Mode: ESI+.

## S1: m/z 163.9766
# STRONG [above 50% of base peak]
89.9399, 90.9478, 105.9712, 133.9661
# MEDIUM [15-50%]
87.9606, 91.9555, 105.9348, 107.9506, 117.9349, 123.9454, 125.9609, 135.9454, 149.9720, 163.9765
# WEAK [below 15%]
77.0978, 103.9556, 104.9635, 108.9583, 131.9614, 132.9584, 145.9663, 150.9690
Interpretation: Likely inorganic or metal-containing ion. Estimated probability 0.65.
